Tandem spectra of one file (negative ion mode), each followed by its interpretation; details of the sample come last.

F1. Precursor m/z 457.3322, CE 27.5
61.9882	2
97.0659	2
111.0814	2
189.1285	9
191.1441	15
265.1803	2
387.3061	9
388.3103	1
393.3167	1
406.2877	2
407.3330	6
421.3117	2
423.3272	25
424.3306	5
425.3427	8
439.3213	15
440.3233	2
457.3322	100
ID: Composition C29H45O4-; not identified further.

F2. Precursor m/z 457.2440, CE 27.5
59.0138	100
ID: Ion formula probably C23H37O9-. (p = 0.52).
Fragment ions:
  59.0138 C2H3O2-

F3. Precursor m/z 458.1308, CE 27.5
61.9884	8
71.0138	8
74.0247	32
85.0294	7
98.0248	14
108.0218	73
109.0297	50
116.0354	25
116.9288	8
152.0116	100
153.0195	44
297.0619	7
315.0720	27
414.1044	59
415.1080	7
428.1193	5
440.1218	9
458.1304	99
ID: Reads as metal adduct ion. (p = 0.53).

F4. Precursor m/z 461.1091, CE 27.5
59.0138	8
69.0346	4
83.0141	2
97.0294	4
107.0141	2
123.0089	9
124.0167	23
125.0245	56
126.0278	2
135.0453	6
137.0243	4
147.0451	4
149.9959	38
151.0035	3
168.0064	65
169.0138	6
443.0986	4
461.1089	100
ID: Likely O=C(C=Cc1ccccc1)OCC1OC(OC(=O)c2cc(O)c(O)c(O)c2)C(O)C(O)C1O or a close isomer (C22H22O11, [M-H]-). (p = 0.77).
Fragment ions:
  461.1089 C22H21O11- precursor
  443.0986 C22H19O10- (H2O lost)
  169.0138 C7H5O5-
  168.0064 C7H4O5-•
  147.0451 C9H7O2-
  137.0243 C7H5O3-
  135.0453 C8H7O2-
  125.0245 C6H5O3-
  124.0167 C6H4O3-•
  97.0294 C5H5O2-
  69.0346 C4H5O-
  59.0138 C2H3O2-
Structure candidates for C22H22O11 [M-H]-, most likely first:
  2-Cinnamoyl-1-galloylglucose, O=C(C=Cc1ccccc1)OC1C(OC(=O)c2cc(O)c(O)c(O)c2)OC(CO)C(O)C1O (0.25)
  O=C(C=Cc1ccccc1)OCC1OC(OC(=O)c2cc(O)c(O)c(O)c2)C(O)C(O)C1O (0.06)
  none of these (0.69)

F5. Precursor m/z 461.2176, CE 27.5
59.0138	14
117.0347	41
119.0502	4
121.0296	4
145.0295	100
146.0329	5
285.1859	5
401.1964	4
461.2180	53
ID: C25H33O8-; most likely C25H34O8 as [M-H]-. No structure assigned. (p = 0.89).
Fragment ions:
  461.2180 C25H33O8- precursor
  285.1859 C19H25O2-
  145.0295 C9H5O2-
  119.0502 C8H7O-
  117.0347 C8H5O-
  59.0138 C2H3O2-

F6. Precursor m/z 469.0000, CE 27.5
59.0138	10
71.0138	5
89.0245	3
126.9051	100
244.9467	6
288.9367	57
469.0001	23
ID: Losses from the precursor: C6H12O6 to 288.9367. Low-mass fragments fit 71.0138 C3H3O2-, 59.0138 C2H3O2-.

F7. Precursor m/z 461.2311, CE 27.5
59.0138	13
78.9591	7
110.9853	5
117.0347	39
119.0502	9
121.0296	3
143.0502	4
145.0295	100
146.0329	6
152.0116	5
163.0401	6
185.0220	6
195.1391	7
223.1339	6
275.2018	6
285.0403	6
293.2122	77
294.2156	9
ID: Formula candidates: C22H38O8P- (86% of fragment height). Top candidate: [M-H]- of C22H39O8P. If C22H38O8P-: fragments: 293.2122 C18H29O3-, 275.2018 C18H27O2-, 223.1339 C13H19O3-, 195.1391 C12H19O2-, 185.0220 C4H10O6P-, 163.0401 C9H7O3-, 145.0295 C9H5O2-, 119.0502 C8H7O-, 117.0347 C8H5O-, 110.9853 CH4O4P-, 78.9591 O3P-, 59.0138 C2H3O2-.

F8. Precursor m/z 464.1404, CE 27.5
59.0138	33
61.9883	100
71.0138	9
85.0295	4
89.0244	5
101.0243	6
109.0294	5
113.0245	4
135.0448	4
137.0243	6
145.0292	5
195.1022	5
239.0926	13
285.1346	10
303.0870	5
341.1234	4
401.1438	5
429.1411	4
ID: Low-mass fragments fit 137.0243 C7H5O3-, 109.0294 C6H5O2-, 101.0243 C4H5O3-, 89.0244 C3H5O3-, 71.0138 C3H3O2-, 59.0138 C2H3O2-.

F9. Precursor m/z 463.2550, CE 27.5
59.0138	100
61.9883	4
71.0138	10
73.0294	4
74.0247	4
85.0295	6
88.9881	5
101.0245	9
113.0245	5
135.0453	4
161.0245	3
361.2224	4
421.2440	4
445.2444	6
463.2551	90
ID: Ion formula probably C22H39O10-. (p = 0.57).
Fragment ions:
  463.2551 C22H39O10- precursor
  445.2444 C22H37O9- (H2O lost)
  113.0245 C5H5O3-
  101.0245 C4H5O3-
  88.9881 C2HO4-
  85.0295 C4H5O2-
  71.0138 C3H3O2-
  59.0138 C2H3O2-

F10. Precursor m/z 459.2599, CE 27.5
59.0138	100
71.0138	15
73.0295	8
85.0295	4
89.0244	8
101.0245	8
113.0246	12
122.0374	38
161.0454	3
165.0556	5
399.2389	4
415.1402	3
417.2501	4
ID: C23H39O9-; most likely C23H40O9 as [M-H]-. No structure assigned. (p = 0.72).
Fragment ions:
  417.2501 C21H37O8- (C2H2O lost)
  165.0556 C9H9O3-
  122.0374 C7H6O2-•
  113.0246 C5H5O3-
  101.0245 C4H5O3-
  89.0244 C3H5O3-
  85.0295 C4H5O2-
  73.0295 C3H5O2-
  71.0138 C3H3O2-
  59.0138 C2H3O2-

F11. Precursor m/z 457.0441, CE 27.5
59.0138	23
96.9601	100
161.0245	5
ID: Formula candidates: C18H17O12S- (96% of fragment height). Top candidate: [M-H]- of C18H18O12S. If C18H17O12S-: peaks explained: 161.0245 C9H5O3-, 96.9601 HO4S-, 59.0138 C2H3O2-.

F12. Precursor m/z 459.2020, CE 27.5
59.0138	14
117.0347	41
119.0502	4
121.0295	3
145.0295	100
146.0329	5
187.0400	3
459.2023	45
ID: C25H31O8-; most likely C25H32O8 as [M-H]-. No structure assigned. (p = 0.82).
Fragment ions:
  459.2023 C25H31O8- precursor
  145.0295 C9H5O2-
  117.0347 C8H5O-
  59.0138 C2H3O2-

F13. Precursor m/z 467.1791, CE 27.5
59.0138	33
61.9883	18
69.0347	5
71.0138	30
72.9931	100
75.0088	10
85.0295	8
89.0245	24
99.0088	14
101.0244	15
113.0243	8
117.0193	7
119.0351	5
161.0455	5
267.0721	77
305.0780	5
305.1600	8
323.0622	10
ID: Formula candidates: C20H27N4O9- (96% of fragment height). Low-mass fragments fit 113.0243 C5H5O3-, 101.0244 C4H5O3-, 99.0088 C4H3O3-, 89.0245 C3H5O3-, 85.0295 C4H5O2-, 75.0088 C2H3O3-, 72.9931 C2HO3-, 71.0138 C3H3O2-, 69.0347 C4H5O-, 59.0138 C2H3O2-. Possible markers: 89.0245 (lactate).

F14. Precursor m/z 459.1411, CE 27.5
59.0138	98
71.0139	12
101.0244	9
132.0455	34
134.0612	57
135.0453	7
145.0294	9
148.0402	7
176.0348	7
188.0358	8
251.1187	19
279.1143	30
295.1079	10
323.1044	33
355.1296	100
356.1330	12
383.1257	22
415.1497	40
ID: Ion formula probably C22H23N2O9-. (p = 0.57).
Fragment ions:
  383.1257 C20H19N2O6- (C2H4O3 lost)
  323.1044 C18H15N2O4-
  279.1143 C17H15N2O2-
  251.1187 C16H15N2O-
  188.0358 C10H6NO3-
  176.0348 C9H6NO3-
  148.0402 C8H6NO2-
  145.0294 C9H5O2-
  135.0453 C8H7O2-
  134.0612 C8H8NO-
  132.0455 C8H6NO-
  101.0244 C4H5O3-
  71.0139 C3H3O2-
  59.0138 C2H3O2-

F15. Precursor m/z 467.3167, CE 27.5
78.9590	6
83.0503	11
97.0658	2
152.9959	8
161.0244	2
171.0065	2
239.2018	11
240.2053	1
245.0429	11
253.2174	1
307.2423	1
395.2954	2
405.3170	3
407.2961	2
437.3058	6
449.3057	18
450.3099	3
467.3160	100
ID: Composition C30H43O4-; not identified further.

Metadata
Source given for the study: Perilla frutescens
Acquired on: Q Exactive
Title: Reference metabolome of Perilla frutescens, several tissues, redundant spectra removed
